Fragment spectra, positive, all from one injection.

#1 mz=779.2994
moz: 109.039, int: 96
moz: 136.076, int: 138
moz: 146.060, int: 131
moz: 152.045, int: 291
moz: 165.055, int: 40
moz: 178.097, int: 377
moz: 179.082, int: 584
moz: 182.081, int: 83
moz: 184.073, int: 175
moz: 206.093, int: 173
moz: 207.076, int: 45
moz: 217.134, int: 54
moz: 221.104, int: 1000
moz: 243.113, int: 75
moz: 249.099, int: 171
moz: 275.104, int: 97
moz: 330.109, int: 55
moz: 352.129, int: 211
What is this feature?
Low-mass fragments fit 152.045 C6H6N3O2+, 136.076 C8H10NO+, 109.039 C5H5N2O+. Elutes at 4.9 min.

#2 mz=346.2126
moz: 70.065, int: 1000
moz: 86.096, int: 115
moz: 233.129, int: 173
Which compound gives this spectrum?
Low-mass fragments fit 86.096 C5H12N+, 70.065 C4H8N+. Possible markers: 70.065 (proline immonium). Elutes at 5.0 min.

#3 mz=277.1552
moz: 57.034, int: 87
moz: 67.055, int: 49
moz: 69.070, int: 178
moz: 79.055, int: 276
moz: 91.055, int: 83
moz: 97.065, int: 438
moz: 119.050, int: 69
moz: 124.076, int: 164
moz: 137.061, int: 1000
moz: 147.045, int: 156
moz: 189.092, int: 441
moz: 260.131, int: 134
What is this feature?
Low-mass fragments fit 91.055 C7H7+, 79.055 C6H7+, 69.070 C5H9+, 57.034 C3H5O+. Elutes at 5.0 min.

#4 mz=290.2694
moz: 57.033, int: 91, label: C3H5O+
moz: 58.065, int: 78, label: C3H8N+
moz: 67.054, int: 575, label: C5H7+
moz: 69.070, int: 210, label: C5H9+
moz: 70.065, int: 379, label: C4H8N+
moz: 71.049, int: 65, label: C4H7O+
moz: 79.054, int: 131, label: C6H7+
moz: 81.070, int: 1000, label: C6H9+
moz: 83.085, int: 118, label: C6H11+
moz: 84.080, int: 78, label: C5H10N+
moz: 85.065, int: 57, label: C5H9O+
moz: 93.070, int: 187, label: C7H9+
moz: 95.085, int: 825, label: C7H11+
moz: 97.101, int: 88, label: C7H13+
moz: 107.085, int: 125, label: C8H11+
moz: 109.101, int: 423, label: C8H13+
moz: 121.101, int: 135, label: C9H13+
moz: 123.117, int: 128, label: C9H15+
moz: 135.117, int: 129, label: C10H15+
moz: 205.050, int: 86
moz: 236.238, int: 161, label: C16H30N+ (3 H2O lost)
moz: 254.248, int: 664, label: C16H32NO+ (2 H2O lost)
Annotation?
A weak lead: SPB 16:0;O3, C16H35NO3, [M+H]+. Elutes at 5.0 min.

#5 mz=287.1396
moz: 78.034, int: 111, label: C5H4N+
moz: 96.044, int: 62, label: C5H6NO+
moz: 106.029, int: 1000, label: C6H4NO+
moz: 106.073, int: 67
moz: 107.032, int: 532
moz: 134.068, int: 61
moz: 150.068, int: 271, label: C9H10O2+•
moz: 151.071, int: 355
moz: 165.091, int: 515, label: C10H13O2+
moz: 166.094, int: 680
moz: 267.177, int: 45
Which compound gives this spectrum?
Likely formula C16H18N2O3 ([M+H]+, ion C16H19N2O3+). Elutes at 5.1 min.
Chance of each structure for C16H18N2O3 [M+H]+: N-[2-(3,4-dimethoxyphenyl)ethyl]pyridine-3-carboxamide, COc1ccc(CCNC(=O)c2cccnc2)cc1OC: 43%; N-[2-(3,4-dimethoxyphenyl)ethyl]pyridine-4-carboxamide, COc1ccc(CCNC(=O)c2ccncc2)cc1OC: 21%; none of these: 36%

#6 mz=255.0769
moz: 78.034, int: 174, label: C5H4N+
moz: 79.041, int: 46
moz: 80.049, int: 82, label: C5H6N+
moz: 96.044, int: 185, label: C5H6NO+
moz: 106.029, int: 1000, label: C6H4NO+
moz: 108.044, int: 202, label: C6H6NO+
moz: 120.044, int: 167, label: C7H6NO+
moz: 121.065, int: 198
moz: 134.048, int: 44
moz: 148.039, int: 523, label: C8H6NO2+
What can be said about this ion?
Likely formula C14H10N2O3 ([M+H]+, ion C14H11N2O3+). Elutes at 5.1 min.
Chance of each structure for C14H10N2O3 [M+H]+: N-(3-oxo-1H-2-benzofuran-5-yl)pyridine-3-carboxamide, O=C(Nc1ccc2c(c1)C(=O)OC2)c1cccnc1: 11%; 3-methyl-6-(pyridine-3-carbonyl)-1,3-benzoxazol-2-one, Cn1c(=O)oc2cc(C(=O)c3cccnc3)ccc21: 6%; N-(1-oxo-3H-2-benzofuran-5-yl)pyridine-3-carboxamide, O=C(Nc1ccc2c(c1)COC2=O)c1cccnc1: 4%; none of these: 79%

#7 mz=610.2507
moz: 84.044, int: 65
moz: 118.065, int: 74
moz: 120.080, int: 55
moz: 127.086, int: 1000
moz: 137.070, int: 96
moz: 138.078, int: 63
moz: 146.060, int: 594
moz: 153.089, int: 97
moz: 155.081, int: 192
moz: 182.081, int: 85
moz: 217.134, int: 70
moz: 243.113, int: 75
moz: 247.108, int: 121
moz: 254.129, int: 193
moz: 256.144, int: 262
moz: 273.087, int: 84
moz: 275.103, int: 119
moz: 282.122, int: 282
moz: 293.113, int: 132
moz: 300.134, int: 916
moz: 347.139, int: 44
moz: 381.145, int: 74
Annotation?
Tentative formulas, best first: C30H36N5O9+ 0.22. Low-mass fragments fit 155.081 C7H11N2O2+, 137.070 C7H9N2O+, 127.086 C6H11N2O+, 120.080 C8H10N+, 118.065 C8H8N+, 84.044 C4H6NO+. Elutes at 5.2 min.

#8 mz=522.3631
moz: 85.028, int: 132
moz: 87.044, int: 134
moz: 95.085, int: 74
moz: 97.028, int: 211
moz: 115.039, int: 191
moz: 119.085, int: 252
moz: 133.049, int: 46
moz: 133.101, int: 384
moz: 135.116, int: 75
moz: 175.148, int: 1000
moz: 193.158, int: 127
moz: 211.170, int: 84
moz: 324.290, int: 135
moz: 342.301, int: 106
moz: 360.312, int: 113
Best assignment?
Tentative formulas, best first: C26H52NO9+ 0.61. If C26H52NO9+: fragment formulas: 342.301 C20H40NO3+, 324.290 C20H38NO2+, 211.170 C13H23O2+, 193.158 C13H21O+, 175.148 C13H19+, 135.116 C10H15+, 133.101 C10H13+, 133.049 C5H9O4+, 119.085 C9H11+, 115.039 C5H7O3+, 97.028 C5H5O2+, 95.085 C7H11+, 87.044 C4H7O2+, 85.028 C4H5O2+. Elutes at 5.2 min.

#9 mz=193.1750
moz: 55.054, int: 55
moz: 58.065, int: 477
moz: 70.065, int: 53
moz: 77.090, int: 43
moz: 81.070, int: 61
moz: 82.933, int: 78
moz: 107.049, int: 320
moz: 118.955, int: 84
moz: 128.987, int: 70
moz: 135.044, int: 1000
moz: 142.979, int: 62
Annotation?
No annotation. Elutes at 5.2 min.

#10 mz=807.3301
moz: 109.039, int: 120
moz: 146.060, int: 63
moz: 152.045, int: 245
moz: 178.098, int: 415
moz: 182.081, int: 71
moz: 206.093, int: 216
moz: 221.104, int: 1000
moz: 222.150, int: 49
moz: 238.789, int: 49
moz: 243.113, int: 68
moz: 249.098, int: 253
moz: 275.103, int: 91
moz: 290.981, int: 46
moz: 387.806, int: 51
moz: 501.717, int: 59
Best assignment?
Low-mass fragments fit 152.045 C6H6N3O2+, 109.039 C5H5N2O+. Elutes at 5.2 min.

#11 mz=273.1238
moz: 78.033, int: 96, label: C5H4N+
moz: 79.041, int: 51
moz: 96.044, int: 72, label: C5H6NO+
moz: 106.028, int: 1000, label: C6H4NO+
moz: 108.044, int: 155, label: C6H6NO+
moz: 121.064, int: 594, label: C8H9O+
moz: 134.047, int: 90
moz: 255.113, int: 62, label: C15H15N2O2+ (H2O lost)
What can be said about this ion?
[M+H]+ of C15H16N2O3; a weak lead is COc1ccc(C(O)CNC(=O)c2cccnc2)cc1 or something close to it. Elutes at 5.3 min.
Chance of each structure for C15H16N2O3 [M+H]+: COc1ccc(C(O)CNC(=O)c2cccnc2)cc1: 33%; none of these: 67%

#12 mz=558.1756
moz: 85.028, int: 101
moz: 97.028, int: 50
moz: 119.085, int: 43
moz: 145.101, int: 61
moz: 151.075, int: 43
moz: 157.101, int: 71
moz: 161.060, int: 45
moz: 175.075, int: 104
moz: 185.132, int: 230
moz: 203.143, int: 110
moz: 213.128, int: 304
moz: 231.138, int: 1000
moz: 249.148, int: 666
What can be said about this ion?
Tentative formulas, best first: C31H28NO9+ 0.59. If C31H28NO9+: fragments: 231.138 C15H19O2+, 213.128 C15H17O+, 203.143 C14H19O+, 185.132 C14H17+, 175.075 C11H11O2+, 161.060 C10H9O2+, 157.101 C12H13+, 151.075 C9H11O2+, 145.101 C11H13+, 119.085 C9H11+, 97.028 C5H5O2+, 85.028 C4H5O2+. Elutes at 5.3 min.

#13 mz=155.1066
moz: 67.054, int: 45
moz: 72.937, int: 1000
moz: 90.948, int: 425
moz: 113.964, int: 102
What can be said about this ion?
Best ion formula, uncertain: C9H15O2+. Some main peaks are unassigned, so the spectrum may be mixed. Elutes at 5.4 min.

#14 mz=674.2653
moz: 81.033, int: 247, label: C5H5O+
moz: 85.028, int: 437, label: C4H5O2+
moz: 86.958, int: 65
moz: 87.008, int: 165, label: C3H3O3+
moz: 97.028, int: 237, label: C5H5O2+
moz: 99.044, int: 217, label: C5H7O2+
moz: 105.018, int: 114, label: C3H5O4+
moz: 109.028, int: 875, label: C6H5O2+
moz: 127.039, int: 1000, label: C6H7O3+
moz: 129.018, int: 104, label: C5H5O4+
moz: 145.050, int: 116, label: C6H9O4+
moz: 146.810, int: 65
moz: 159.028, int: 69, label: C6H7O5+
moz: 201.128, int: 118, label: C14H17O+
moz: 213.041, int: 77
moz: 229.123, int: 397
moz: 231.051, int: 206, label: C12H9NO4+•
moz: 247.134, int: 584
moz: 265.144, int: 597
What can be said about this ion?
Best ion formula, uncertain: C30H44NO16+. Elutes at 5.4 min.

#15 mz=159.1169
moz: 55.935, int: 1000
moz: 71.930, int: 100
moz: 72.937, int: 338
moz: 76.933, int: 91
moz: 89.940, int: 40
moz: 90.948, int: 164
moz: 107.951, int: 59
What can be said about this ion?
Likely inorganic or metal-containing ion. Elutes at 5.5 min.

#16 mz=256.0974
moz: 79.054, int: 92, label: C6H7+
moz: 103.054, int: 103, label: C8H7+
moz: 105.070, int: 95, label: C8H9+
moz: 106.029, int: 193, label: C6H4NO+
moz: 107.032, int: 120
moz: 118.041, int: 117, label: C8H6O+•
moz: 121.065, int: 179, label: C8H9O+
moz: 124.039, int: 79, label: C6H6NO2+
moz: 133.065, int: 1000, label: C9H9O+
moz: 135.080, int: 74, label: C9H11O+
Which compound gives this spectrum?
Best ion formula, uncertain: C15H14NO3+. Elutes at 5.5 min.

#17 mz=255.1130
moz: 78.034, int: 162, label: C5H4N+
moz: 96.044, int: 163, label: C5H6NO+
moz: 106.029, int: 1000, label: C6H4NO+
moz: 121.065, int: 195, label: C8H9O+
Which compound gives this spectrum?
[M+H-H2O]+ of C15H16N2O3; best candidate, uncertain: COc1ccc(C(O)CNC(=O)c2cccnc2)cc1. Elutes at 5.6 min.
Chance of each structure: COc1ccc(C(O)CNC(=O)c2cccnc2)cc1 as [M+H-H2O]+: 51%; N-[(Z)-2-(4-methoxyphenyl)ethenyl]pyridine-3-carboxamide, COc1ccc(C=CNC(=O)c2cccnc2)cc1 as [M+H]+: 7%; none of these: 42%

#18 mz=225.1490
moz: 55.054, int: 139, label: C4H7+
moz: 57.070, int: 54, label: C4H9+
moz: 59.049, int: 42, label: C3H7O+
moz: 67.055, int: 43, label: C5H7+
moz: 71.049, int: 599, label: C4H7O+
moz: 79.054, int: 75, label: C6H7+
moz: 81.070, int: 141, label: C6H9+
moz: 83.049, int: 44, label: C5H7O+
moz: 83.086, int: 48, label: C6H11+
moz: 91.054, int: 54, label: C7H7+
moz: 93.070, int: 49, label: C7H9+
moz: 95.086, int: 154, label: C7H11+
moz: 97.065, int: 122, label: C6H9O+
moz: 99.045, int: 1000, label: C5H7O2+
moz: 105.070, int: 45, label: C8H9+
moz: 107.086, int: 383, label: C8H11+
moz: 109.065, int: 148, label: C7H9O+
moz: 121.102, int: 119, label: C9H13+
moz: 123.081, int: 125, label: C8H11O+
moz: 123.117, int: 172, label: C9H15+
moz: 125.097, int: 50, label: C8H13O+
moz: 149.097, int: 51, label: C10H13O+ (C3H8O2 lost)
Best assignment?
Likely formula C13H20O3 ([M+H]+, ion C13H21O3+). Elutes at 5.6 min.

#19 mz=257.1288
moz: 78.034, int: 87, label: C5H4N+
moz: 79.042, int: 116, label: C5H5N+•
moz: 80.050, int: 84, label: C5H6N+
moz: 96.045, int: 78, label: C5H6NO+
moz: 105.070, int: 258, label: C8H9+
moz: 106.029, int: 774, label: C6H4NO+
moz: 108.045, int: 215, label: C6H6NO+
moz: 120.058, int: 127, label: C8H8O+•
moz: 123.056, int: 67, label: C6H7N2O+
moz: 135.081, int: 1000
Annotation?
The ion is C15H17N2O2+. Likely class: Pyridines and derivatives. Elutes at 5.7 min.

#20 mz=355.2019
moz: 78.034, int: 72, label: C5H4N+
moz: 83.086, int: 157, label: C6H11+
moz: 106.029, int: 1000, label: C6H4NO+
moz: 121.066, int: 69
moz: 135.045, int: 133
moz: 149.061, int: 82
moz: 151.076, int: 50
moz: 167.072, int: 58
moz: 255.115, int: 259
Annotation?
Best ion formula, uncertain: C21H27N2O3+. Elutes at 5.7 min.

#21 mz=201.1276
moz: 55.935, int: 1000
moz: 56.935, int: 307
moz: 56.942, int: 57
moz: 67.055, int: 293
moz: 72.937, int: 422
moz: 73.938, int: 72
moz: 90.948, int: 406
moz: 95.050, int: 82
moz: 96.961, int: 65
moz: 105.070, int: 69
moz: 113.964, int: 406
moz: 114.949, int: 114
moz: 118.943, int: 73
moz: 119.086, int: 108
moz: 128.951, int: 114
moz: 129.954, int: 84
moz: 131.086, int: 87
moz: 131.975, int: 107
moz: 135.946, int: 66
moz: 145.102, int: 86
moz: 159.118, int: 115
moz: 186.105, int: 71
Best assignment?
Likely inorganic or metal-containing ion. Elutes at 5.7 min.

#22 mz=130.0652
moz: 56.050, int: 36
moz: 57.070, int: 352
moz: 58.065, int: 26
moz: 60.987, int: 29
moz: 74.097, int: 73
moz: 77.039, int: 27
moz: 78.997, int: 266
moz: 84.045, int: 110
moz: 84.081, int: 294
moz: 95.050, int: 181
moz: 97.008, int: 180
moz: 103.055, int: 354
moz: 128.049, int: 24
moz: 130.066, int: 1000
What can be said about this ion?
The ion is C9H8N+. Some main peaks are unassigned, so the spectrum may be mixed. Elutes at 5.7 min.

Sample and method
Sample origin: Piper
Acquired on: Orbitrap ID-X
Preparation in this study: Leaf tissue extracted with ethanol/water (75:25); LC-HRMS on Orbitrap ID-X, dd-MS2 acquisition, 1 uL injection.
Extract: ethanol/water 75:25
Method: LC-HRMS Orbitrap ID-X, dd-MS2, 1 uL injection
Material: leaf
Title: Piper Plants LC-HRMS Screening
Repository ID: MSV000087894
